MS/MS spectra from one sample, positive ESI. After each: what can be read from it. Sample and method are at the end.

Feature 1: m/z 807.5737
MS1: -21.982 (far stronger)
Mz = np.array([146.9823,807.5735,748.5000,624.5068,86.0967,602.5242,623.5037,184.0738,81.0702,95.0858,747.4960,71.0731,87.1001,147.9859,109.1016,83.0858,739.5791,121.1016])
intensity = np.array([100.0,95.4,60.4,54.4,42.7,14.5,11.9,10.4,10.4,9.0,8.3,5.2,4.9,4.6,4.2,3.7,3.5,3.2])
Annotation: Probably PC O-36:4;O, C44H82NO8P, as [M+Na]+. What was isolated is the M+1 isotope of that ion. Estimated probability 0.78. Eluted at 5.2 min. CE 30.

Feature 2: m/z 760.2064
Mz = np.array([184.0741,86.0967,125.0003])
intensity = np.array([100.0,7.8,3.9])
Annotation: Reads as multiply charged ion. This ion alone may not settle the call. Estimated probability 0.90. The spectrum may be mixed. Eluted at 5.6 min. CE 30.

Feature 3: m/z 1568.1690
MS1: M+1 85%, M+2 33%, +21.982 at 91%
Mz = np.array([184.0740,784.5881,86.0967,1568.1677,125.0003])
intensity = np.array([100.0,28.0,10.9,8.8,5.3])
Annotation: Probably PC O-36:4;O, C44H82NO8P, as [2M+H]+. This ion alone may not settle the call. Estimated probability 0.78. Eluted at 5.3 min. CE 30.
Fragment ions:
- 86.0967 C5H12N+
- 125.0003 C2H6O4P+
- 184.0740 C5H15NO4P+
- 1568.1677 C88H165N2O16P2+ (precursor)

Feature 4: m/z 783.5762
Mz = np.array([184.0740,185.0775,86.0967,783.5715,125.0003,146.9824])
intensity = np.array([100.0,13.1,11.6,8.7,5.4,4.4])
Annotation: Ion formula probably C42H82NNaO8P+. What was isolated is the M+1 isotope of that ion. Estimated probability 0.71. Eluted at 5.2 min. CE 30.

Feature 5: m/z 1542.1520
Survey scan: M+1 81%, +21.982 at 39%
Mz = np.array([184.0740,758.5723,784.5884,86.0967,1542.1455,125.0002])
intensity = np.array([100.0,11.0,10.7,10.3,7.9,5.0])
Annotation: Tentatively the lipid PC 34:1 (C42H82NO8P, [2M+Na]+). This ion alone may not settle the call. Estimated probability 0.60. Eluted at 5.2 min. CE 30.
Fragment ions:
- 86.0967 C5H12N+
- 1542.1455 C84H164N2NaO16P2+ (precursor)

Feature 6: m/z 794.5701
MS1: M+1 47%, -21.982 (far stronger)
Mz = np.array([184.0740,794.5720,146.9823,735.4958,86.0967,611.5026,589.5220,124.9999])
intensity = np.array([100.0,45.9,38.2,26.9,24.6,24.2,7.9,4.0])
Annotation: Ion formula probably C43H82NNaO8P+. Likely class: Glycerophospholipids. Estimated probability 0.67. Eluted at 5.5 min. CE 30.
Fragment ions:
- 86.0967 C5H12N+
- 146.9823 C2H5NaO4P+
- 589.5220 C38H69O4+
- 735.4958 C40H73NaO8P+ (C3H9N lost)
- 794.5720 C43H82NNaO8P+ (precursor)

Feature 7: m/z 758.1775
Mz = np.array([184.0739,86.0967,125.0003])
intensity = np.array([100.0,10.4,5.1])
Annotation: Reads as multiply charged ion. This ion alone may not settle the call. Estimated probability 0.90. The spectrum may be mixed. Eluted at 5.1 min. CE 30.

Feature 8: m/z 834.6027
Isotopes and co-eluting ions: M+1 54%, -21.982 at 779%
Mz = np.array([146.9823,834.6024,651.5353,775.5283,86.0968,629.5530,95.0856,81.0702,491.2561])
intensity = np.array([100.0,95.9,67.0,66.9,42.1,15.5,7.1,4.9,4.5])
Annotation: Likely formula C46H86NO8P ([M+Na]+, ion C46H86NNaO8P+). Likely class: Glycerophospholipids. Estimated probability 0.80. Eluted at 6.0 min. CE 30.
Fragment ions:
- 81.0702 C6H9+
- 86.0968 C5H12N+
- 95.0856 C7H11+
- 146.9823 C2H5NaO4P+
- 491.2561 C25H41NaO6P+
- 629.5530 C41H73O4+
- 775.5283 C43H77NaO8P+ (C3H9N lost)
- 834.6024 C46H86NNaO8P+ (precursor)

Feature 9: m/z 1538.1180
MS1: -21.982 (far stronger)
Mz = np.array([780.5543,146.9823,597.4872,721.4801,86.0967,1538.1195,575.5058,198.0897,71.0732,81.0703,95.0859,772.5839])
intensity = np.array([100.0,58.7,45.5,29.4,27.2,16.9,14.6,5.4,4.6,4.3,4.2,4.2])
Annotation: Ion formula C84H160N2NaO16P2+; adduct and structure open. This ion alone may not settle the call. Some main peaks are unassigned, so the spectrum may be mixed. Eluted at 5.1 min. CE 30.

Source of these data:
Species: Homo sapiens
MS platform: Thermo Q Exactive Plus Orbitrap
Material: jejunum lumen supernatant
Time: time point 12
Method: CSH, positive mode
Sample metadata: factor: Time point 12
Dataset: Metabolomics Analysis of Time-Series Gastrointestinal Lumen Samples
